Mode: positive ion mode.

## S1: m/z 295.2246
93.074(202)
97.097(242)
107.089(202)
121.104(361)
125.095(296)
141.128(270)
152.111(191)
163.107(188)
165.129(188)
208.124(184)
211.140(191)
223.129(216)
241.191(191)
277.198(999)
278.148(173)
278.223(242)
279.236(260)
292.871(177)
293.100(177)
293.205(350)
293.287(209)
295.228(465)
The ion is C18H31O3+. A better scan would help confirm this. Much of the strong signal is not assigned to this ion. RT = 8.3 min

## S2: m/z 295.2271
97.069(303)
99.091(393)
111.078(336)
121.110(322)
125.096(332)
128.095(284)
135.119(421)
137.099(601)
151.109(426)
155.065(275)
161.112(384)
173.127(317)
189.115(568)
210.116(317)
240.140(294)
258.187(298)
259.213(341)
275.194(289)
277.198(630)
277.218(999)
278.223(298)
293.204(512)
Best ion formula, uncertain: C18H31O3+. Much of the strong signal is not assigned to this ion. RT = 8.2 min

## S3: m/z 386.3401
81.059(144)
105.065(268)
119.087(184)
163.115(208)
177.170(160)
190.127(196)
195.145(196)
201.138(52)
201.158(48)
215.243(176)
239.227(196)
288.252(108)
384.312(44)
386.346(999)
The ion is C26H44NO+. A better scan would help confirm this. RT = 8.3 min

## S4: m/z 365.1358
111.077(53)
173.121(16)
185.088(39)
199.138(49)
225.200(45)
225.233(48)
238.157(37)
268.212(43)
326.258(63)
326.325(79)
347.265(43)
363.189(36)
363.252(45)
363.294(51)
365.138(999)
The ion is C20H22NaO5+. Another ion of the same compound would help confirm this. RT = 8.2 min

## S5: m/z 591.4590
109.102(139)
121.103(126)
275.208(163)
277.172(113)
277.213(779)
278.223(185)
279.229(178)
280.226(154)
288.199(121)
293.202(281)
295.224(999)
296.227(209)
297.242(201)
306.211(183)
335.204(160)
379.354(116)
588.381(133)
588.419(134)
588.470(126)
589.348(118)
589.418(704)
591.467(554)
Low-mass fragments fit 121.103 C9H13+, 109.102 C8H13+. RT = 8.4 min

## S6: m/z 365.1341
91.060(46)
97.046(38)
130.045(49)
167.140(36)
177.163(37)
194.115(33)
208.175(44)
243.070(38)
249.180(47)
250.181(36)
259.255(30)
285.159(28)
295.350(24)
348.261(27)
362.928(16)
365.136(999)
The ion is C20H22NaO5+. Another ion of the same compound would help confirm this. RT = 8.2 min

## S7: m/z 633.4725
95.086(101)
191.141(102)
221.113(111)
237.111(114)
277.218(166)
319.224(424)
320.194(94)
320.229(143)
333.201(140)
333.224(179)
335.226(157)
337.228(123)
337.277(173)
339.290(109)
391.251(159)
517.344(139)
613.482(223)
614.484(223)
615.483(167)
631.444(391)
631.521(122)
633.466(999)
Low-mass fragments fit 95.086 C7H11+. RT = 8.4 min

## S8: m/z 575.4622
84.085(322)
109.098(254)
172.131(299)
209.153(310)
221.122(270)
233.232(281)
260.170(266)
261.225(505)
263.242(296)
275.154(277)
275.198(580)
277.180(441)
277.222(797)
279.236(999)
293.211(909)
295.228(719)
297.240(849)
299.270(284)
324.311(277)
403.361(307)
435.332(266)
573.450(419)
Best ion formula, uncertain: C36H63O5+. A better scan would help confirm this. Much of the strong signal is not assigned to this ion. RT = 8.3 min

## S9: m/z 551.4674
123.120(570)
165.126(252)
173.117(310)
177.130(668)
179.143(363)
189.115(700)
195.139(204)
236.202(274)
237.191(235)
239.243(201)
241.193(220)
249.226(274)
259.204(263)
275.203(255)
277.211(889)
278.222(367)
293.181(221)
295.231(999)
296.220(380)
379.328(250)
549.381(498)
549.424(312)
The ion is C34H63O5+. A better scan would help confirm this. Much of the strong signal is not assigned to this ion. RT = 8.4 min

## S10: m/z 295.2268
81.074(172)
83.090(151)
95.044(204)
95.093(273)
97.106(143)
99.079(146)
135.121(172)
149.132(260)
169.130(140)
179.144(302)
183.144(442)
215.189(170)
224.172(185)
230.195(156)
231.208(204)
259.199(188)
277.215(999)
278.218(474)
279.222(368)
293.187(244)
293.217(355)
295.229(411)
A weak lead: FA 18:3;O, C18H30O3, [M+H]+. Much of the strong signal is not assigned to this ion. RT = 8.4 min

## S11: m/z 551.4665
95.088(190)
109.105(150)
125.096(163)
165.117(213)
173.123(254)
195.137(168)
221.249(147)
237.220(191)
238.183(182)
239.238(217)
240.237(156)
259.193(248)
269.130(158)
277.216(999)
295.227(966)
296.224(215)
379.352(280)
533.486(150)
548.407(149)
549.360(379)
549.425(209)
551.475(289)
Best ion formula, uncertain: C34H63O5+. Much of the strong signal is not assigned to this ion. RT = 8.3 min

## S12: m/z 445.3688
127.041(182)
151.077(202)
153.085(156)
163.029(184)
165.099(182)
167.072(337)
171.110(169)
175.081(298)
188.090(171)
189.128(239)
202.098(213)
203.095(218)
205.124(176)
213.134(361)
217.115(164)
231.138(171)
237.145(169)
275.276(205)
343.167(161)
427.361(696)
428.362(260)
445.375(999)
Mass differences fit H2O to 427.361. RT = 8.5 min

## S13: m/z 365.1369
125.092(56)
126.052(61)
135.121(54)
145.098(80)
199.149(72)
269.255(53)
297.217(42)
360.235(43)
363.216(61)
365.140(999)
Best ion formula, uncertain: C20H22NaO5+. Another ion of the same compound would help confirm this. RT = 8.5 min

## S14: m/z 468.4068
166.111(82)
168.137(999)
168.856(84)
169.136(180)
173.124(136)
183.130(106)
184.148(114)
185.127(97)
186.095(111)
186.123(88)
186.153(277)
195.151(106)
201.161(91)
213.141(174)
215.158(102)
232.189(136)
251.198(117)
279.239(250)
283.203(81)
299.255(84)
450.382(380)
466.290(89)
Best ion formula, uncertain: C28H54NO4+. A better scan would help confirm this. RT = 8.4 min

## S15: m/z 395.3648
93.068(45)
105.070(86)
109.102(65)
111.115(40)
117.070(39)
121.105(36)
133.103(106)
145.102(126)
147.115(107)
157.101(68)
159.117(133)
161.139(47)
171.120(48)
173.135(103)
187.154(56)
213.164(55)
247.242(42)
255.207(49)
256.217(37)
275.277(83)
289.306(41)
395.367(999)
Best ion formula, uncertain: C29H47+. Estimated probability 0.81. RT = 8.4 min.
Assigned peaks: 395.367: C29H47+ precursor; 275.277: C20H35+; 247.242: C18H31+; 213.164: C16H21+; 159.117: C12H15+; 157.101: C12H13+; 147.115: C11H15+; 145.102: C11H13+; 133.103: C10H13+; 117.070: C9H9+; 109.102: C8H13+; 105.070: C8H9+; 93.068: C7H9+

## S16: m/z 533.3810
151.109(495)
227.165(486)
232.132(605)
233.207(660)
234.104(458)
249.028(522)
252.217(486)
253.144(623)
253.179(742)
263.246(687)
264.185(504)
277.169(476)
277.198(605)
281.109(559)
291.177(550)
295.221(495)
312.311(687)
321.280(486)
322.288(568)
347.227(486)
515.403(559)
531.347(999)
Best ion formula, uncertain: C30H54NaO6+. Another ion of the same compound would help confirm this. RT = 8.5 min

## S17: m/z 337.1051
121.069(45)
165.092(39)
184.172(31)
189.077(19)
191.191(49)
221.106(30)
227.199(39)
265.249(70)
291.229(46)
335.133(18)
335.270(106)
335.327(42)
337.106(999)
Best ion formula, uncertain: C18H18NaO5+. Another ion of the same compound would help confirm this. RT = 8.2 min

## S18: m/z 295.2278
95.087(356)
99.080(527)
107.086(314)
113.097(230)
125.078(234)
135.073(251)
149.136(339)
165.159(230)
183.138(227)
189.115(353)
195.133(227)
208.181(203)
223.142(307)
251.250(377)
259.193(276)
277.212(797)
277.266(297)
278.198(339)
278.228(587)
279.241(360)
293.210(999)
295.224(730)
Best ion formula, uncertain: C18H31O3+. A better scan would help confirm this. Much of the strong signal is not assigned to this ion. RT = 8.3 min

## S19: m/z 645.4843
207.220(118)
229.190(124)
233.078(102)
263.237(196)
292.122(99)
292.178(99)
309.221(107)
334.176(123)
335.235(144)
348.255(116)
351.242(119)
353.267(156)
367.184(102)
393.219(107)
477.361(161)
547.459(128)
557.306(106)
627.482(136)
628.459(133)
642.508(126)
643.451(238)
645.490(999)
Best ion formula, uncertain: C34H70NaO9+. Another ion of the same compound would help confirm this. RT = 8.5 min

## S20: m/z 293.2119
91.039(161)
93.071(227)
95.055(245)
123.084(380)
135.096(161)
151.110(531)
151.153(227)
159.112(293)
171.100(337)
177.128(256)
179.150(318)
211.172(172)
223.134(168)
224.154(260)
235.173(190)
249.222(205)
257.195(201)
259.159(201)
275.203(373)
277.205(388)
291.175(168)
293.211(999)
Best ion formula, uncertain: C18H29O3+. This spectrum alone may not be enough to confirm it. Much of the strong signal is not assigned to this ion. RT = 8.2 min

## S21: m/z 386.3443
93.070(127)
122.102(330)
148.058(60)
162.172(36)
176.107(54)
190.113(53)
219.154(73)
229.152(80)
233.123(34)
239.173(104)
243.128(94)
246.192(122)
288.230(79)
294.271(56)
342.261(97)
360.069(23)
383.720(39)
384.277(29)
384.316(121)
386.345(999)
Best ion formula, uncertain: C26H44NO+. A better scan would help confirm this. RT = 8.3 min

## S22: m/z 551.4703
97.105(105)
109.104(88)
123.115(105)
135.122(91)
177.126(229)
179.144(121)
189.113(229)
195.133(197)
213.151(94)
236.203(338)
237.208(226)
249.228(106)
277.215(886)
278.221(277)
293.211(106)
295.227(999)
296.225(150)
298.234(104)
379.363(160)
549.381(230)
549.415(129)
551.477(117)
Best ion formula, uncertain: C34H63O5+. A better scan would help confirm this. Estimated probability 0.81. RT = 8.4 min.
Assigned peaks: 295.227: C18H31O3+; 293.211: C18H29O3+; 277.215: C18H29O2+; 213.151: C12H21O3+; 189.113: C9H17O4+; 179.144: C12H19O+; 177.126: C12H17O+

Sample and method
Species: Homo sapiens
Instrument: maXis
Study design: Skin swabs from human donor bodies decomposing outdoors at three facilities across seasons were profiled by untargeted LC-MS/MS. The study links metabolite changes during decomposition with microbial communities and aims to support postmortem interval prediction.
Sample: extract: 80% methanol; clinical group: deceased; treatment: decomposition of donor body outdoors; material: skin swab; method: reverse phase C18, positive ESI, maXis II
Project: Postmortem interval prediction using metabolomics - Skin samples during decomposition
